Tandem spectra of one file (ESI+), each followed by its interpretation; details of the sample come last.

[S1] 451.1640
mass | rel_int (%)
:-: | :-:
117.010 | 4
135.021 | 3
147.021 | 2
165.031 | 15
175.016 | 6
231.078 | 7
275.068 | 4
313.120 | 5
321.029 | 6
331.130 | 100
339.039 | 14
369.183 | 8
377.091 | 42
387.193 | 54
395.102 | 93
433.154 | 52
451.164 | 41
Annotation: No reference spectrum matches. Ranked ion formulas (unconfirmed): C19H33O8P2+ (score 0.76, explains 100%); C24H29NaO5P+ (score 0.10, explains 100%). The first would be C19H32O8P2 as [M+H]+. Under C19H33O8P2+: peaks explained: 433.154 C19H31O7P2+, 395.102 C15H25O8P2+, 377.091 C15H23O7P2+, 369.183 C19H30O5P+, 339.039 C11H17O8P2+, 321.029 C11H15O7P2+, 313.120 C15H22O5P+, 231.078 C10H16O4P+, 175.016 C6H8O4P+, 165.031 C5H10O4P+. Precursor loses H2O to 433.154, C4H8 to 395.102. It comes off at 221 s.

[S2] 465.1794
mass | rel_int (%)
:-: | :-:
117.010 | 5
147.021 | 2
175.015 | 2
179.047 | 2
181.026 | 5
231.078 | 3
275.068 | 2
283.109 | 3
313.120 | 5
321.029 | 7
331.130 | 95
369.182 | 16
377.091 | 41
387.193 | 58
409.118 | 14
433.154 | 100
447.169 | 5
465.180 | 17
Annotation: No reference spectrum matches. Ranked ion formulas (unconfirmed): C20H35O8P2+ (score 0.83, explains 100%). The first would be C20H34O8P2 as [M+H]+. Under C20H35O8P2+: peaks explained: 447.169 C20H33O7P2+, 433.154 C19H31O7P2+, 409.118 C16H27O8P2+, 377.091 C15H23O7P2+, 369.182 C19H30O5P+, 321.029 C11H15O7P2+, 313.120 C15H22O5P+, 181.026 C5H10O5P+. Precursor loses CH4O to 433.154, C4H8 to 409.118. It comes off at 223 s.

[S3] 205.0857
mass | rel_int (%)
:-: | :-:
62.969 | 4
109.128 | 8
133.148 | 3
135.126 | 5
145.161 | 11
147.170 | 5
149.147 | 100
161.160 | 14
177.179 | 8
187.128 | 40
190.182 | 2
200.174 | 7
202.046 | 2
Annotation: Tentative composition C12H13O3+. This scan alone may not settle the call. Some main peaks are unassigned, so the spectrum may be mixed. It comes off at 225 s.

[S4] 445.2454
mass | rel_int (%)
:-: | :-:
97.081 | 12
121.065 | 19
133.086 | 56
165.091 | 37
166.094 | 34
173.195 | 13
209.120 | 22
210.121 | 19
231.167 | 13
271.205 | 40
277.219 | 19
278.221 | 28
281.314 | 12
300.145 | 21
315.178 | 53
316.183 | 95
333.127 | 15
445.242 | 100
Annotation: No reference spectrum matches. Formula: undetermined. Fragments with one fitting formula: 133.086 C6H13O3+, 121.065 C8H9O+. Commonly read as 133.086 (polyethylene glycol unit), though other structures fit. It comes off at 229 s.

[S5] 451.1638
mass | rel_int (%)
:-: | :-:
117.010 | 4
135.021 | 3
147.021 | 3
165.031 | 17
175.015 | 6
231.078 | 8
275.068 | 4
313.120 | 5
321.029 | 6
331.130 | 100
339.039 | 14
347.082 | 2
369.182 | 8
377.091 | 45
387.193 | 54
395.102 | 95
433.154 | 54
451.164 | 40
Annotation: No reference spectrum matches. Ranked ion formulas (unconfirmed): C19H33O8P2+ (score 0.79, explains 100%); C24H29NaO5P+ (score 0.12, explains 100%). The first would be C19H32O8P2 as [M+H]+. Under C19H33O8P2+: fragments: 433.154 C19H31O7P2+, 395.102 C15H25O8P2+, 377.091 C15H23O7P2+, 369.182 C19H30O5P+, 339.039 C11H17O8P2+, 321.029 C11H15O7P2+, 313.120 C15H22O5P+, 231.078 C10H16O4P+, 175.015 C6H8O4P+, 165.031 C5H10O4P+. Precursor loses H2O to 433.154, C4H8 to 395.102. It comes off at 230 s.

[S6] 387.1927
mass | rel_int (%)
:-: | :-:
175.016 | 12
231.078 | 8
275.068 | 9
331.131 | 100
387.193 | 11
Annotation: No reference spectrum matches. Ranked ion formulas (unconfirmed): C19H32O6P+ (score 0.45, explains 100%). Precursor loses C4H8 to 331.131. It comes off at 231 s.

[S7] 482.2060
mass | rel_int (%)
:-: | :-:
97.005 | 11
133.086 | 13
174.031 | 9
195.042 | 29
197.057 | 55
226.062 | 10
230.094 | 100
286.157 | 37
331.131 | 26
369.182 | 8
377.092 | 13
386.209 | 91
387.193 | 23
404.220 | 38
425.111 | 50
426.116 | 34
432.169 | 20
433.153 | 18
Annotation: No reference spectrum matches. Ranked ion formulas (unconfirmed): C20H38NO8P2+ (score 0.13, explains 81%). Fragments with one fitting formula: 133.086 C6H13O3+. It comes off at 233 s.

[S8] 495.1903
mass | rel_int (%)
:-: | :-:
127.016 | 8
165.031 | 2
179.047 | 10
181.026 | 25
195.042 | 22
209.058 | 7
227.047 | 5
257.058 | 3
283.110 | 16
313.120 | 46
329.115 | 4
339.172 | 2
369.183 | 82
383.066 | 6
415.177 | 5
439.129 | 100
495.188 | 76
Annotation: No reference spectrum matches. Ranked ion formulas (unconfirmed): C21H37O9P2+ (score 0.71, explains 97%). The first would be C21H36O9P2 as [M+H]+. Under C21H37O9P2+: main product ions: 439.129 C17H29O9P2+, 383.066 C13H21O9P2+, 369.183 C19H30O5P+, 313.120 C15H22O5P+, 283.110 C14H20O4P+, 227.047 C10H12O4P+, 209.058 C7H14O5P+, 195.042 C6H12O5P+, 181.026 C5H10O5P+, 179.047 C6H12O4P+, 127.016 C2H8O4P+. Precursor loses C4H8 to 439.129. It comes off at 234 s.

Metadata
Mass spectrometer: LTQ Velos ETD
Method: LC-MS/MS lipidomics, positive mode
Run type: pooled QC
Study: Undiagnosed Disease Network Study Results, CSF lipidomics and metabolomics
